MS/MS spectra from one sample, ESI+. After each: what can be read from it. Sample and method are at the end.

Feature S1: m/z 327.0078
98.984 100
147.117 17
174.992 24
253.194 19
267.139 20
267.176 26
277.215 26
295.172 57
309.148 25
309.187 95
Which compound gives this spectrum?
The ion is C9H19Cl3O4P+. A better scan would help confirm this. Retention time: 8.1 min.

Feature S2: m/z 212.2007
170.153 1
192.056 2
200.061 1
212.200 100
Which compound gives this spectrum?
Ion formula probably C13H26NO+. Retention time: 8.2 min.

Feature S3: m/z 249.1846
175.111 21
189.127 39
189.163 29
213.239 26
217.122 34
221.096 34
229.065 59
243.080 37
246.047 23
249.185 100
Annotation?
Ion formula probably C16H25O2+. Retention time: 8.2 min.

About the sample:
Source given for the study: environmental samples
Instrument: LTQ Orbitrap Elite
Study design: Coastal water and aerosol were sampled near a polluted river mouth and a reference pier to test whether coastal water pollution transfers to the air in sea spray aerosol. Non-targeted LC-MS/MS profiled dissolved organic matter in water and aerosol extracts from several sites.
Sample: method: LC-MS/MS positive mode, LTQ Orbitrap Elite; material: seawater or river water; site: Tijuana River; latitude and longitude as deposited: 32.55 N, 117.08 W; extract: PPL solid-phase extraction; setting: river water (Tijuana River)
Project: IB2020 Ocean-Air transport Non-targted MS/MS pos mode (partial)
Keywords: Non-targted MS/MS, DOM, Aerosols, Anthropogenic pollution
